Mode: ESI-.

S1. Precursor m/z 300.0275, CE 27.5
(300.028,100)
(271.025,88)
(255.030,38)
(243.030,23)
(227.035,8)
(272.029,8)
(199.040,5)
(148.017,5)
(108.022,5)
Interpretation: Candidate ion formulas, none certain: C12H11ClNO6- 0.38. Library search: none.

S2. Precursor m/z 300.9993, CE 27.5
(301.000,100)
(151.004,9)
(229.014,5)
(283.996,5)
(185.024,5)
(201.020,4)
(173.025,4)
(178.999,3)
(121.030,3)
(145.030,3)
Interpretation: The ion is C14H5O8-.

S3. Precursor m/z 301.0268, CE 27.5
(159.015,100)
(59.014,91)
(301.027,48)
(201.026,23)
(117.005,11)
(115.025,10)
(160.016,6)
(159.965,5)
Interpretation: Fragments with one fitting formula: 59.014 C2H3O2-. Candidate ion formulas, none certain: C7H14N2O7PS- 0.28. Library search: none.

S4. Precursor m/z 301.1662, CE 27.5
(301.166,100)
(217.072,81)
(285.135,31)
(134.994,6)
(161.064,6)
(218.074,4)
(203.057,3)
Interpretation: Candidate ion formulas, none certain: C15H25O6- 0.82. The first would be C15H26O6 as [M-H]-. Under C15H25O6-: fragment formulas: 285.135 C14H21O6-, 217.072 C9H13O6-, 203.057 C8H11O6-, 134.994 C3H3O6-. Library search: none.

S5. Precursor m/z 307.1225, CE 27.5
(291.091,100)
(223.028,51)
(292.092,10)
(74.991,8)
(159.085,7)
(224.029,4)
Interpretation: Candidate ion formulas, none certain: C13H23O6S- 0.89. The first would be C13H24O6S as [M-H]-. Under C13H23O6S-: main product ions: 291.091 C12H19O6S-, 223.028 C7H11O6S-, 159.085 C8H15OS-, 74.991 C2H3OS-. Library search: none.

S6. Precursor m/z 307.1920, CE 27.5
(307.192,100) precursor
(279.197,11) C17H27O3- (loss of CO)
(138.033,9) C7H6O3-•
(198.017,4)
(125.024,4) C6H5O3- (loss of C12H22O)
(109.030,4) C6H5O2- (loss of C12H22O2)
(166.027,3) C8H6O4-•
(142.027,3) C6H6O4-•
(180.043,3) C9H8O4-•
(137.024,3) C7H5O3- (loss of C11H22O)
Interpretation: Tentatively CCCCCCCCCCCC1=C(O)C(=O)C(C)=C(O)C1=O or a related isomer (C18H28O4, [M-H]-).
Candidates for C18H28O4 [M-H]-, with the chance of each: 41% CCCCCCCCCCCC1=C(O)C(=O)C(C)=C(O)C1=O; 5% 5-O-Methylembelin, CCCCCCCCCCCC1=C(O)C(=O)C=C(OC)C1=O; 4% CCCCCCCCCCCC1=C(C)C(=O)C(O)=C(O)C1=O; 50% other

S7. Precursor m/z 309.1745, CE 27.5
(309.174,100) precursor
(96.960,99) HO4S-
(79.957,10)
Interpretation: Likely C12-ae1s (tentative), CCCCCCCCCCCCOCCOS(=O)(=O)O or a close isomer (C14H30O5S, [M-H]-).
Candidates for C14H30O5S [M-H]-, with the chance of each: 81% C12-ae1s (tentative), CCCCCCCCCCCCOCCOS(=O)(=O)O; 19% other

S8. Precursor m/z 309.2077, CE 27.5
(180.043,100)
(291.197,81) C18H27O3- (loss of H2O)
(309.208,68) precursor
(137.097,52) C9H13O- (loss of C9H16O3)
(155.108,50) C9H15O2- (loss of C9H14O2)
(148.053,44) C9H8O2-•
(171.103,41) C9H15O3- (loss of C9H14O)
(193.124,27) C12H17O2- (loss of C6H12O2)
(83.050,25) C5H7O-
(209.154,21)
Interpretation: The ion is C18H29O4-.

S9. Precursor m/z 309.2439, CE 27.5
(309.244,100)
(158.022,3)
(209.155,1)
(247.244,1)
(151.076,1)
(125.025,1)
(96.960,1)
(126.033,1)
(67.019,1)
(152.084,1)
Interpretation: Fragments with one fitting formula: 67.019 C4H3O-. Formula: undetermined. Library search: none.

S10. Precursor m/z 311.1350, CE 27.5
(59.014,100) C2H3O2-
(179.071,62) C10H11O3- (loss of C2H12O6)
(149.009,25) C4H5O6- (loss of C8H18O3)
(85.030,24) C4H5O2-
(251.114,22) C10H19O7- (loss of C2H4O2)
(205.051,19)
(151.076,16) C9H11O2- (loss of C3H12O7)
(135.045,15) C8H7O2- (loss of C4H16O7)
(138.033,14) C7H6O3-•
(179.036,12) C9H7O4- (loss of C3H16O5)
Interpretation: Tentative composition C12H23O9-.

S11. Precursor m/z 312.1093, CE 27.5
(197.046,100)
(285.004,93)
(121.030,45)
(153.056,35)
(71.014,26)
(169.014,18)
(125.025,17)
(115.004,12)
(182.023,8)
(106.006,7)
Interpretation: Fragments with one fitting formula: 153.056 C8H9O3-, 125.025 C6H5O3-, 115.004 C4H3O4-, 71.014 C3H3O2-. Formula: undetermined. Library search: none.

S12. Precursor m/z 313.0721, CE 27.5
(313.072,100) precursor
(255.030,100)
(241.051,70) C14H9O4- (loss of C3H4O2)
(298.048,48) C16H10O6-•
(270.053,42) C15H10O5-•
(269.046,21) C15H9O5- (loss of C2H4O)
(298.012,21)
(211.040,17) C13H7O3- (loss of C4H6O3)
(226.027,13)
(213.056,10) C13H9O3- (loss of C4H4O3)
Interpretation: Tentatively Ermanin, COc1ccc(-c2oc3cc(O)cc(O)c3c(=O)c2OC)cc1 or a related isomer (C17H14O6, [M-H]-).

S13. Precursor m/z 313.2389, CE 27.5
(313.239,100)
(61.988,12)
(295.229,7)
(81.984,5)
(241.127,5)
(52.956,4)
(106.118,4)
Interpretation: Tentative composition C18H33O4-.

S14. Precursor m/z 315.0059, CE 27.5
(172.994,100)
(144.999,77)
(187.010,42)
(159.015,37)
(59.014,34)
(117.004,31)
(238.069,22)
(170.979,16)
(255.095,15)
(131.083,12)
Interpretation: Fragments with one fitting formula: 59.014 C2H3O2-. Candidate ion formulas, none certain: C7H12N2O8PS- 0.24. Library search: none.

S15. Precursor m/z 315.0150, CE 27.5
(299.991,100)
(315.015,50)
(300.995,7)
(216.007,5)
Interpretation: Tentatively 3-O-methylellagic acid, COc1c(O)cc2c(=O)oc3c(O)c(O)cc4c(=O)oc1c2c34 or a related isomer (C15H8O8, [M-H]-).
Candidates for C15H8O8 [M-H]-, with the chance of each: 28% 3-O-methylellagic acid, COc1c(O)cc2c(=O)oc3c(O)c(O)cc4c(=O)oc1c2c34; 11% COc1cc2c(=O)oc3c(O)c(O)cc4c(=O)oc(c1O)c2c34; 7% COc1c(O)cc2oc(=O)c3cc(O)c(O)c4oc(=O)c1c2c43 (in silico); 54% other

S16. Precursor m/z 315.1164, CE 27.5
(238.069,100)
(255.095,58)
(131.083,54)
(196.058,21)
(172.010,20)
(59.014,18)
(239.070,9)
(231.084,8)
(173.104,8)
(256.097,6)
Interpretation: Mass differences fit C2H4O2 to 255.095. Fragments with one fitting formula: 131.083 C5H11N2O2-, 59.014 C2H3O2-. Formula: undetermined. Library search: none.

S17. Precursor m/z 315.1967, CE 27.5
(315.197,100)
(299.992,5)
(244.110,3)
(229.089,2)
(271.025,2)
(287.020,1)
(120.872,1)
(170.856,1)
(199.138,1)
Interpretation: Tentative composition C20H27O3-.

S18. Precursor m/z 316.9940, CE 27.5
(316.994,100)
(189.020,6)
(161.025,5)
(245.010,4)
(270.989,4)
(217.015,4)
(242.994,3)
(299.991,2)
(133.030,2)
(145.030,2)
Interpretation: The ion is C14H5O9-.

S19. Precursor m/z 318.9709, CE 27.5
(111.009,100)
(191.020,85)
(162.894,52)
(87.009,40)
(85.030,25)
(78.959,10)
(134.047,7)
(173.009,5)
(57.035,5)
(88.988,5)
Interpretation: Fragments with one fitting formula: 111.009 C5H3O3-, 87.009 C3H3O3-, 85.030 C4H5O2-. Formula: undetermined. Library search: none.

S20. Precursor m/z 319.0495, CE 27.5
(96.960,100) HO4S-
(319.049,7) precursor
Interpretation: Tentative composition C12H15O8S-.

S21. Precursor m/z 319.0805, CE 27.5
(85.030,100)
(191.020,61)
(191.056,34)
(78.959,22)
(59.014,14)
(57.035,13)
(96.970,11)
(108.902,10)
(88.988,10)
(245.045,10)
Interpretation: Candidate ion formulas, none certain: C9H20O10P- 0.82. The first would be C9H21O10P as [M-H]-. Under C9H20O10P-: main product ions: 191.056 C7H11O6-, 191.020 C6H7O7-, 96.970 H2O4P-, 88.988 C2HO4-, 85.030 C4H5O2-, 78.959 O3P-, 59.014 C2H3O2-, 57.035 C3H5O-. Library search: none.

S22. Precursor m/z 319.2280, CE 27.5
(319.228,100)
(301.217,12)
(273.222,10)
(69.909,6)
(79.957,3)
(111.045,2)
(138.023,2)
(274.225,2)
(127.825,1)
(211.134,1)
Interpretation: The ion is C20H31O3-.

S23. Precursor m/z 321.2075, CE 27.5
(59.014,100) C2H3O2-
(321.207,44) precursor
Interpretation: C19H29O4-; most likely C19H30O4 as [M-H]-. No structure assigned.

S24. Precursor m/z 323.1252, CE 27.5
(189.067,100) C10H9N2O2- from *n1c(=O)c(=O)[nH]c2cc(C)c(C)cc21
(161.072,73) C9H9N2O- (loss of C6H10O5)
(175.088,46) C10H11N2O- (loss of C5H8O5)
(59.014,43) C2H3O2-
(203.083,42) C11H11N2O2- from *Cn1c(=O)c(=O)[nH]c2cc(C)c(C)cc21
(323.125,27) precursor
(160.065,16) C9H8N2O-•
(71.014,11) C3H3O2-
(89.025,10) C3H5O3-
(92.051,10) C6H6N-
Interpretation: Likely Quinoxalinedione + 2Methyl +, Cc1cc2[nH]c(=O)c(=O)n(CC(O)C(O)C(O)CO)c2cc1C (C15H20N2O6, [M-H]-). Class: Diazanaphthalenes.
Candidates for C15H20N2O6 [M-H]-, with the chance of each: 82% Quinoxalinedione + 2Methyl +, Cc1cc2[nH]c(=O)c(=O)n(CC(O)C(O)C(O)CO)c2cc1C; 18% other

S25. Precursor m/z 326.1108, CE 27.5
(134.047,100) C5H4N5- (loss of C7H12O6)
(194.054,8)
(59.014,7) C2H3O2-
(209.009,7) C9H5O6- (loss of C3H11N5)
(125.025,6) C6H5O3-
(149.996,6)
(181.015,5) C8H5O5- (loss of C4H11N5O)
(146.025,5)
(165.019,5) C8H5O4- (loss of C4H11N5O2)
(135.041,5) C3H7N2O4- (loss of C9H9N3O2)
Interpretation: [M+CH3COO]- of C10H13N5O4; best candidate, uncertain: Adenosine, Nc1ncnc2c1ncn2C1OC(CO)C(O)C1O.
Candidates for C10H13N5O4 [M+CH3COO]-, with the chance of each: 67% Adenosine, Nc1ncnc2c1ncn2C1OC(CO)C(O)C1O; 33% other

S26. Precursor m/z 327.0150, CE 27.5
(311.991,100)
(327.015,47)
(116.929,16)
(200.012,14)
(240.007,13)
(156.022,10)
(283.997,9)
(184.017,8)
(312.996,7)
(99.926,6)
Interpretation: Tentatively COc1c(O)cc2c(=O)oc3c4c(cc5c(=O)oc1c2c35)OCO4 or a related isomer (C16H8O8, [M-H]-).
Candidates for C16H8O8 [M-H]-, with the chance of each: 24% COc1c(O)cc2c(=O)oc3c4c(cc5c(=O)oc1c2c35)OCO4; 11% COc1cc2c(=O)oc3c4c(cc5c(=O)oc(c1O)c2c35)OCO4; 8% COc1c(O)cc2c(=O)oc3cc4c(c5c(=O)oc1c2c35)OCO4; 57% other

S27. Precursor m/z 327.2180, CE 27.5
(327.218,100) precursor
(201.113,83) C10H17O4- (loss of C8H14O)
(171.102,14) C9H15O3- (loss of C9H16O2)
(127.113,9) C8H15O-
(125.097,7) C8H13O-
(202.117,5)
(309.206,5)
(155.108,4) C9H15O2- (loss of C9H16O3)
(165.092,4) C10H13O2- (loss of C8H18O3)
(273.187,4) C18H25O2- (loss of 3 H2O)
Interpretation: A weak lead: FA 18:2;O3, C18H32O5, [M-H]-.

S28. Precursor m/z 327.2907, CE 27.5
(59.014,100) C2H3O2-
(327.291,38) precursor
(167.831,11)
(141.105,10)
(90.004,9)
Interpretation: C20H39O3-; most likely C20H40O3 as [M-H]-. No structure assigned.
Candidates for C20H40O3 [M-H]-, with the chance of each: 26% 3-hydroxyeicosanoate, CCCCCCCCCCCCCCCCCC(O)CC(=O)O; 74% other

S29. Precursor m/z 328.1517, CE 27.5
(328.152,100) precursor
(187.073,74) C7H11N2O4- (loss of C7H11NO2)
(143.083,44) C6H11N2O2- (loss of C8H11NO4)
(59.014,43) C2H3O2-
(167.035,42) C8H7O4- (loss of C6H15N3O2)
(74.025,33) C2H4NO2-
(209.045,26) C10H9O5- (loss of C4H13N3O)
(125.072,26) C6H9N2O-
(71.014,24) C3H3O2-
(89.025,19) C3H5O3-
Interpretation: Tentative composition C14H22N3O6-.
Candidates for C14H23N3O6 [M-H]-, with the chance of each: 11% CCC(C)C(NC=O)C(=O)N1CC(O)CC1C(=O)NCC(=O)O (in silico); 89% other

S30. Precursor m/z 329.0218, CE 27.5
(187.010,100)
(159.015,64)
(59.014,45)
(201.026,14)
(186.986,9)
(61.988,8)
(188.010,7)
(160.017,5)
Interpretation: Fragments with one fitting formula: 59.014 C2H3O2-. Candidate ion formulas, none certain: C13H8F3N2O3S- 0.89. The first would be C13H9F3N2O3S as [M-H]-. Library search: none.

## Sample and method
Organism listed for the study: Persicaria chinensis
Mass spectrometer: Q Exactive
Dataset: Reference metabolome of Persicaria chinensis, several tissues, redundant spectra removed
